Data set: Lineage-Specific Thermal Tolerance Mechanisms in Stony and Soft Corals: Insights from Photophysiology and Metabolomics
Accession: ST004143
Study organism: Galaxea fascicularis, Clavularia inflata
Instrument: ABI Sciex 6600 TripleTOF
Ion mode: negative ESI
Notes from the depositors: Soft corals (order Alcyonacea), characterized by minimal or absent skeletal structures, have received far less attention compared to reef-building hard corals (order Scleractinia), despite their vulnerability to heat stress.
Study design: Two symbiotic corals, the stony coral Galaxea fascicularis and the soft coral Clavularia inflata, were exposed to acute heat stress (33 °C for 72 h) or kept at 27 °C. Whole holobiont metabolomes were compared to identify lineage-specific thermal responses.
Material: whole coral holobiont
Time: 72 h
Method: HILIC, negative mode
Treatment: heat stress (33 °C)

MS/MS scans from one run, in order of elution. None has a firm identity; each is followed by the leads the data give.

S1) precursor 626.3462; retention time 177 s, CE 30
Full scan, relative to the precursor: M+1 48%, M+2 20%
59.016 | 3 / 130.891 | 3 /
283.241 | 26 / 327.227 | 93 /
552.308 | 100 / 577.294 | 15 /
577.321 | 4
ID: Probably LPC 22:6, C30H50NO7P, as [M+CH3COO]-. A better scan would help confirm this. (p = 0.71).
Peak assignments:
  m/z 283.241 C21H31-
  m/z 552.308 C29H47NO7P- (C3H6O2 lost)
  m/z 577.294 C31H46O8P- (CH7NO lost)

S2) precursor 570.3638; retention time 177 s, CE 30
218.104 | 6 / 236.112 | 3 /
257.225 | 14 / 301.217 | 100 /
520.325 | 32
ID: Tentative formulas, best first: C30H52NO9- 0.44.

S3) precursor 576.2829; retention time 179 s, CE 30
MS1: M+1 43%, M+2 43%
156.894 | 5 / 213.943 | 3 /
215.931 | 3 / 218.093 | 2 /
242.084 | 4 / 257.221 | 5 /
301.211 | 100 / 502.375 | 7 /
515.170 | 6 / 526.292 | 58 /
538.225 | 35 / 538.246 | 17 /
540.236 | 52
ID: Ion formula probably C25H46F3NO8P-. This ion alone may not settle the call.

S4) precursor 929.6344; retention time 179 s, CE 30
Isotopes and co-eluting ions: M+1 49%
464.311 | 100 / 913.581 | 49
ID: A weak lead: LPE O-18:1, C23H48NO6P, [2M-H]-. This ion alone may not settle the call. (p = 0.57)

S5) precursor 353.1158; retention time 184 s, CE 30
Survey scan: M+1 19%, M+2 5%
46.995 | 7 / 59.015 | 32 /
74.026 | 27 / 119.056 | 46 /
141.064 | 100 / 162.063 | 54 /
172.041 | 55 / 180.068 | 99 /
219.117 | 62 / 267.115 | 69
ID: Ion formula probably C16H21N2O5S-. (p = 0.54).
Peak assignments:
  m/z 46.995 CH3S-
  m/z 59.015 C2H3O2-
  m/z 74.026 C2H4NO2-
  m/z 172.041 C10H6NO2-

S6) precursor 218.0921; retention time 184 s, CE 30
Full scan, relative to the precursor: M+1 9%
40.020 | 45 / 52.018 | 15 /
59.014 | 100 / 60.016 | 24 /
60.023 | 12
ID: Tentative formulas, best first: C11H12N3O2- 0.90; C9H17NO3P- 0.09. The first would be C11H13N3O2 as [M-H]-. Assuming C11H12N3O2-: fragment formulas: 59.014 C2H3O2-, 52.018 C3H2N-, 40.020 C2H2N-.

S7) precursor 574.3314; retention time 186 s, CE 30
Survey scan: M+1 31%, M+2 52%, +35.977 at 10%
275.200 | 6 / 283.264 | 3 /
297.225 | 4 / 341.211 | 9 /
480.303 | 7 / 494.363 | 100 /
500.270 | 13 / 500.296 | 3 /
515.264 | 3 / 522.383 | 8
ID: Mass differences fit HPO3 to 494.363. Tentative formulas, best first: C25H53NO11P- 0.12.

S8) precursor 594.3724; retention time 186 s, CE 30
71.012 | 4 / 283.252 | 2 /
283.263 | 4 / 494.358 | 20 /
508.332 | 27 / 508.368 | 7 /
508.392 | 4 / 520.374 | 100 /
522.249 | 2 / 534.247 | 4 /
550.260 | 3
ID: Mass differences fit C2H2O3 to 520.374. Tentative formulas, best first: C29H57NO9P- 0.17.
